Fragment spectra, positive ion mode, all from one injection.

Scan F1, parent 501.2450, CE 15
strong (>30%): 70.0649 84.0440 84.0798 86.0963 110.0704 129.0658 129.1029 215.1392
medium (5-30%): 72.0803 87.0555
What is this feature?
Ion formula probably C24H33N6O6+. The call may need more than this one scan. (p = 0.64) The spectrum may be mixed. Retention time: 2.0 min.
Structure candidates for C24H32N6O6 [M+H]+, most likely first: CC(O)C(NC(=O)C(N)Cc1cnc[nH]1)C(=O)N1CCCC1C(=O)NC(Cc1ccccc1)C(=O)O (in silico), p=11% | other, p=89%
Peak assignments: 70.0649 C4H8N+ | 72.0803 C4H10N+ | 84.0440 C4H6NO+ | 84.0798 C5H10N+ | 86.0963 C5H12N+ | 87.0555 C3H7N2O+ | 110.0704 C5H8N3+ | 129.0658 C5H9N2O2+ | 129.1029 C6H13N2O+ | 215.1392 C10H19N2O3+

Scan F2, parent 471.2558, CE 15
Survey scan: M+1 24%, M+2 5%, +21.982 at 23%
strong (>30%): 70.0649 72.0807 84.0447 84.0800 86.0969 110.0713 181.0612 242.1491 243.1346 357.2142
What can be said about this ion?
Ion formula probably C20H35N6O7+. The call may need more than this one scan. (p = 0.65). Retention time: 2.0 min.
Structure candidates for C20H34N6O7 [M+H]+, most likely first: CC(C)CC(NC(=O)C(CCC(N)=O)NC(=O)C1CCCN1C(=O)C(N)CC(N)=O)C(=O)O (in silico), p=6% | CCC(C)C(NC(=O)C(CCC(N)=O)NC(=O)C1CCCN1C(=O)C(N)CC(N)=O)C(=O)O (in silico), p=4% | other, p=90%
Peak assignments: 70.0649 C4H8N+ | 72.0807 C4H10N+ | 84.0447 C4H6NO+ | 84.0800 C5H10N+ | 86.0969 C5H12N+ | 110.0713 C5H8N3+ | 181.0612 C8H9N2O3+ | 242.1491 C11H20N3O3+ | 357.2142 C16H29N4O5+

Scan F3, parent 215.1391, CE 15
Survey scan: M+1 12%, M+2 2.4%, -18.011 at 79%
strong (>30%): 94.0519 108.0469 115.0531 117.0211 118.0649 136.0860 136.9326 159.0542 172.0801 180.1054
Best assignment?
Not annotated. Retention time: 1.9 min.

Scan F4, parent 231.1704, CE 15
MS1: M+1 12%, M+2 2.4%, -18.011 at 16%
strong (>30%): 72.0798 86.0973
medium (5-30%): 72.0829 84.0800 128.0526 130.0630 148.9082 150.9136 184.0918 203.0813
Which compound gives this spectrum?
Ion formula probably C11H23N2O3+. Class: Carboxylic acids and derivatives. (p = 0.83). Retention time: 2.0 min.
Structure candidates for C11H22N2O3 [M+H]+, most likely first: Leucylvaline, CC(C)CC(N)C(=O)NC(C(=O)O)C(C)C, p=14% | Valylleucine, CC(C)CC(NC(=O)C(N)C(C)C)C(=O)O, p=6% | other, p=80%
Peak assignments: 72.0798 C4H10N+ | 84.0800 C5H10N+ | 86.0973 C5H12N+

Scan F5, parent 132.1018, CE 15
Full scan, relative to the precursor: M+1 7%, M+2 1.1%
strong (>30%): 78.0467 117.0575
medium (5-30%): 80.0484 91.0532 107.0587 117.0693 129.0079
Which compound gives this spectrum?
Ion formula probably C6H14NO2+. Much of the strong signal is not assigned to this ion. Retention time: 1.9 min.

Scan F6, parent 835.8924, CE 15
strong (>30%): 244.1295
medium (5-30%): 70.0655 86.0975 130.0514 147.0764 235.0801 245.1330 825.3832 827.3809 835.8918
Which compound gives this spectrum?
Unassigned. The spectrum may be mixed. Retention time: 2.0 min.

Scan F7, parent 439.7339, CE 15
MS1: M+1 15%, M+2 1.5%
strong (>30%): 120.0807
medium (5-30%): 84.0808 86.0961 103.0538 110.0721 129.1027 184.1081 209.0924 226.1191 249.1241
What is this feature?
No confident match or formula. Retention time: 2.1 min.

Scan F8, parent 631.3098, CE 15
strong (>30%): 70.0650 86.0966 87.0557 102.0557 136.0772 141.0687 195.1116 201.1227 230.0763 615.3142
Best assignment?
Unknown. The spectrum may be mixed. Retention time: 2.0 min.

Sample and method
Mass spectrometer: Waters SYNAPT G2-S
